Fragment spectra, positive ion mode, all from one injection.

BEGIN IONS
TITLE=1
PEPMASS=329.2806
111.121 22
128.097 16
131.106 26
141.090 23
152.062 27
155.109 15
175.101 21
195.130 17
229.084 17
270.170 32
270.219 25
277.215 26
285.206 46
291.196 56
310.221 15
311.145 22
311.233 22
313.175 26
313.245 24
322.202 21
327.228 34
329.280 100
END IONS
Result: Best ion formula, uncertain: C18H37N2O3+. This scan alone may not settle the call. Much of the strong signal is not assigned to this ion. Elutes at 279 s.

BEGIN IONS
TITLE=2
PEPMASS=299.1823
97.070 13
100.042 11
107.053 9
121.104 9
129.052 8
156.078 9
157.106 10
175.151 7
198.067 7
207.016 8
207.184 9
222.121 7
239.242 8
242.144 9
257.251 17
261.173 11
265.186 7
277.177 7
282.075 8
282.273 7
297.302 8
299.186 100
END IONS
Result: No formula scored well. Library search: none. Elutes at 279 s.

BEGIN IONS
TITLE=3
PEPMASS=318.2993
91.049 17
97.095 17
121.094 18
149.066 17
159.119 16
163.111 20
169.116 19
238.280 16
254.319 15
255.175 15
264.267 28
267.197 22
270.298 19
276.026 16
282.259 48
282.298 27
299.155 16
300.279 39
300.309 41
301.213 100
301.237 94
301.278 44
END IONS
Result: Precursor loses CH4S to 270.298, 3 H2O to 264.267. No formula scored well. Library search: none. Elutes at 323 s.

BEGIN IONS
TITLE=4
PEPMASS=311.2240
85.101 24 C6H13+
99.118 11 C7H15+
107.048 15 C7H7O+
109.101 27 C8H13+
125.094 11
127.114 11
131.087 11 C10H11+
141.166 14
143.002 19
165.127 25 C11H17O+
171.012 12
211.145 15
232.164 11
233.194 11
247.205 18 C17H27O+ (CH2O2 + H2O lost)
252.196 14
277.211 22
291.237 13
293.209 100 C18H29O3+ (H2O lost)
293.260 11
294.216 40
309.205 14
END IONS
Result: C18H31O4+; most likely C18H30O4 as [M+H]+. No structure assigned. This scan alone may not settle the call. (p = 0.84). Elutes at 343 s.

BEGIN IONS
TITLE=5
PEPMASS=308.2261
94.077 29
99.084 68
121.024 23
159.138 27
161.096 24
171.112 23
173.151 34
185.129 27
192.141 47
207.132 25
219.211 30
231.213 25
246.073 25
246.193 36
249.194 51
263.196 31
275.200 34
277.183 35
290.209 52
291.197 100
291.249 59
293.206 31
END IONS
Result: Precursor loses CH5N to 277.183. No formula scored well. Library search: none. Elutes at 345 s.

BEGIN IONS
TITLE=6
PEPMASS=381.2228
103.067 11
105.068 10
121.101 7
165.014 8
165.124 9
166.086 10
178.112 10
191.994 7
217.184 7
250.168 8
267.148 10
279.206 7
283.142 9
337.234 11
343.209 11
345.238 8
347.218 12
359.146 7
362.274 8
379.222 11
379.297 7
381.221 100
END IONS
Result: Precursor loses CO2 to 337.234. Fragments with one fitting formula: 121.101 C9H13+. No formula scored well. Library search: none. Elutes at 347 s.

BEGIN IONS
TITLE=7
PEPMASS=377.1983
133.063 7
136.126 7
141.077 8
149.061 8
150.073 9
163.075 8 C10H11O2+
167.110 9
171.111 7
205.126 7 C10H21O2S+
221.141 9
225.212 8
237.129 7 C14H21OS+
239.149 8 C10H23O6+
297.239 100 C16H34NaO3+ (SO3 lost)
298.221 8
298.250 18
299.237 8
301.235 7
313.194 8
359.253 8
375.250 13
377.196 13 precursor
END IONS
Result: C16H34NaO6S+; most likely C16H34O6S as [M+Na]+. No structure assigned. This scan alone may not settle the call. (p = 0.89). Elutes at 354 s.
Possible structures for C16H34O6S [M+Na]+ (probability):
- 2-(2-dodecoxyethoxy)ethyl hydrogen sulfate, CCCCCCCCCCCCOCCOCCOS(=O)(=O)O 38%
- none of these 62%

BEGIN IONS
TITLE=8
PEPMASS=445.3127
119.085 4 C9H11+
127.075 6 C7H11O2+
167.032 9
171.097 10 C7H16NaO3+
175.152 5
192.107 4
193.164 4
195.123 27 C8H19O5+
196.126 4
217.146 5
239.160 5 C12H24NaO3+
292.184 4
293.205 6
352.235 4
363.311 73 C20H43O5+ (C2H3NaO2 lost)
364.313 24
429.269 5
429.305 7
429.342 4
443.207 11
443.355 8
445.316 100 precursor
END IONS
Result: Best ion formula, uncertain: C22H46NaO7+. Another ion of the same compound would help confirm this. (p = 0.73). Elutes at 360 s.

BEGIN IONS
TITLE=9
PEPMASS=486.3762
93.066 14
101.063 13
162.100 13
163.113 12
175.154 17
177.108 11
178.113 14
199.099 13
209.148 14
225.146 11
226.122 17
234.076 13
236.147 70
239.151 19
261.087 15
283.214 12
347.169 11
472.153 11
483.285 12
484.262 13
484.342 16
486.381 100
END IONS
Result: Best ion formula, uncertain: C27H52NO6+. This scan alone may not settle the call. Much of the strong signal is not assigned to this ion. Elutes at 363 s.

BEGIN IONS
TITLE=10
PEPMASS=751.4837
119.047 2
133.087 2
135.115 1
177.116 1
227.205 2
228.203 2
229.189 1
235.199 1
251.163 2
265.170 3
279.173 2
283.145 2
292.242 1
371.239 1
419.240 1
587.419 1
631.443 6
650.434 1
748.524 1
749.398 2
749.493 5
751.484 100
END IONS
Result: Composition C36H72NaO14+; not identified further. Another ion of the same compound would help confirm this. Elutes at 379 s.

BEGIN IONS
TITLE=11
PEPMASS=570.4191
95.085 7 C7H11+
121.045 3
133.087 9 C6H13O3+
165.086 4
177.111 4
183.172 3
194.120 3
209.115 5
218.077 4
227.201 100 C14H27O2+
228.206 15
229.206 5
247.215 4
293.700 3
301.144 6
307.263 5 C20H35O2+
387.255 3
553.390 9 C28H57O10+ (NH3 lost)
554.402 9
567.220 6
568.221 5
570.420 55 precursor
END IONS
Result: [M+NH4]+ of C28H56O10; probably CCCCCCCCCCCC(=O)OCCOCCOCCOCCOCCOCCOCCOCCO or a near isomer. (p = 0.70). Elutes at 380 s.
Possible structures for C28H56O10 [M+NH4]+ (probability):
- CCCCCCCCCCCC(=O)OCCOCCOCCOCCOCCOCCOCCOCCO 70%
- none of these 30%

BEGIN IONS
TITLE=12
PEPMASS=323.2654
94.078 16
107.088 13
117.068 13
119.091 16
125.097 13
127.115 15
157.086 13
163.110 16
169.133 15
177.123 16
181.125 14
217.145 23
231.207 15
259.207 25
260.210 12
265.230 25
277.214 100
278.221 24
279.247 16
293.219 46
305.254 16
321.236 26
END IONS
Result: Precursor loses H2O to 305.254. No formula scored well. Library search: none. Elutes at 390 s.

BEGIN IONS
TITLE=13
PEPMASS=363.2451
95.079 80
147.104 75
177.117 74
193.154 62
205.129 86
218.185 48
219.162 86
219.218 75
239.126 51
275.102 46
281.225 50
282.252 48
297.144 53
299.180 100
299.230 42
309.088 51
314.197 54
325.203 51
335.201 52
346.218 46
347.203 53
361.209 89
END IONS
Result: Precursor loses NH3 to 346.218, CH2O2 + H2O to 299.230. No formula scored well. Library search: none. Elutes at 391 s.

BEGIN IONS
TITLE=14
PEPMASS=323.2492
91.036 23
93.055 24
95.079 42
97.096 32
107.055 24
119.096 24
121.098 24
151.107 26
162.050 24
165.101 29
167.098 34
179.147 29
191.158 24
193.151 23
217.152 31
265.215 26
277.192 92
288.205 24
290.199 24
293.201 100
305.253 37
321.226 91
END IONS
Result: Fragments with one fitting formula: 93.055 C3H9O3+. No formula scored well. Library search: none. Elutes at 391 s.

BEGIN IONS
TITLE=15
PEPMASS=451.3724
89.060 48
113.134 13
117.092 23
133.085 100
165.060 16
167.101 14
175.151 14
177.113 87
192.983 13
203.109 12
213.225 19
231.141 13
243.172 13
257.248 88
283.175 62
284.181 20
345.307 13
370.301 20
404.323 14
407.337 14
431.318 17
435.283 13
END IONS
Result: Fragments with one fitting formula: 117.092 C6H13O2+, 89.060 C4H9O2+. Commonly read as 89.060 (polyethylene glycol unit), though other structures fit. No formula scored well. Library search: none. Elutes at 400 s.

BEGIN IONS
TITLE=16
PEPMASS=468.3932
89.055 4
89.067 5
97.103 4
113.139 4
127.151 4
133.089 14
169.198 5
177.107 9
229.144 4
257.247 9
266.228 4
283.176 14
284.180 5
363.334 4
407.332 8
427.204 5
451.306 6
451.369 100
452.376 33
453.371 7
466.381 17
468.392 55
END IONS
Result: Precursor loses NH3 to 451.369. Ranked ion formulas (unconfirmed): C30H50N3O+ (score 0.81, explains 55%). The first would be C30H49N3O as [M+H]+. Assuming C30H50N3O+: fragments: 451.369 C30H47N2O+, 407.332 C29H43O+. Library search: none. Elutes at 401 s.

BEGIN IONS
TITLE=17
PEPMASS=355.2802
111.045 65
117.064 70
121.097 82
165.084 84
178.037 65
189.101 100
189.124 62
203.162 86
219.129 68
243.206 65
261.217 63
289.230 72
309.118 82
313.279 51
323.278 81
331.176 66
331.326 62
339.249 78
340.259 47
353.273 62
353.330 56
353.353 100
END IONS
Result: Composition C19H40NaO4+; not identified further. Another ion of the same compound would help confirm this. Elutes at 401 s.

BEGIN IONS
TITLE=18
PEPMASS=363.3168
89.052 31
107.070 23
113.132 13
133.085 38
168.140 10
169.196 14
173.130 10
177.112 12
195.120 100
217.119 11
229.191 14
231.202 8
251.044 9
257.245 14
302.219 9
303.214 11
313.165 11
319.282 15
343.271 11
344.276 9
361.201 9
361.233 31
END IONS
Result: Fragments with one fitting formula: 169.196 C12H25+, 113.132 C8H17+, 107.070 C4H11O3+. No formula scored well. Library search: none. Elutes at 404 s.

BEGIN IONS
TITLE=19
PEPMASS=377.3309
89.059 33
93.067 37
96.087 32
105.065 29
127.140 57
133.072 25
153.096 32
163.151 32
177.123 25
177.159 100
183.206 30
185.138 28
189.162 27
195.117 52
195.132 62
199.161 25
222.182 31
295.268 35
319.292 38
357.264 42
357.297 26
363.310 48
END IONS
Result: Fragments with one fitting formula: 105.065 C3H9N2O2+, 89.059 C4H9O2+. Commonly read as 89.059 (polyethylene glycol unit), though other structures fit. No formula scored well. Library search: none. Elutes at 405 s.

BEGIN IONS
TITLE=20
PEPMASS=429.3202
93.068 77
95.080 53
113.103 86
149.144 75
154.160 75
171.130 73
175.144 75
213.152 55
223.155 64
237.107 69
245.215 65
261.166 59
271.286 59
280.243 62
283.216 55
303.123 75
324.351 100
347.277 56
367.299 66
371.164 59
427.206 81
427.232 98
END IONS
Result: Best ion formula, uncertain: C22H46NaO6+. Another ion of the same compound would help confirm this. Much of the strong signal is not assigned to this ion. Elutes at 406 s.

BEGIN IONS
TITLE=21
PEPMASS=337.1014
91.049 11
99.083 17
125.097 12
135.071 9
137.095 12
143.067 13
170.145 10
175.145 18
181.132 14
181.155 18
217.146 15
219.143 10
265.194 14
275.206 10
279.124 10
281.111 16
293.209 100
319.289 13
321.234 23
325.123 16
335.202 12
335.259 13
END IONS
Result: Fragments with one fitting formula: 125.097 C8H13O+. No formula scored well. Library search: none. Elutes at 408 s.

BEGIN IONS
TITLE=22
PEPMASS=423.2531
133.077 3
153.001 9
162.969 7
162.985 5
180.989 100 C4H6O6P+
181.980 3
182.993 2
199.007 10
237.047 19
239.137 4
249.097 2
293.116 16 C12H22O6P+
294.099 3
311.106 7
311.133 9
325.267 2
349.172 9
367.179 17
368.185 4
421.323 5
421.368 3
423.248 23 precursor
END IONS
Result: C20H40O7P+; most likely C20H39O7P as [M+H]+. No structure assigned. This scan alone may not settle the call. (p = 0.77). Elutes at 408 s.
Possible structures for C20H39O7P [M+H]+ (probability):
- dibutyl 2-dibutoxyphosphorylbutanedioate, CCCCOC(=O)CC(C(=O)OCCCC)P(=O)(OCCCC)OCCCC 27%
- (1,4-dioctoxy-1,4-dioxobutan-2-yl)phosphonic acid, CCCCCCCCOC(=O)CC(C(=O)OCCCCCCCC)P(=O)(O)O 5%
- none of these 68%

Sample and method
Organism: Homo sapiens
Mass spectrometer: maXis
Preparation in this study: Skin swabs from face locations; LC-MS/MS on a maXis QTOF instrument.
Time: day 1, 4 hours after first use
Material: facial skin swab
Treatment: Colgate facial cleanser
Study: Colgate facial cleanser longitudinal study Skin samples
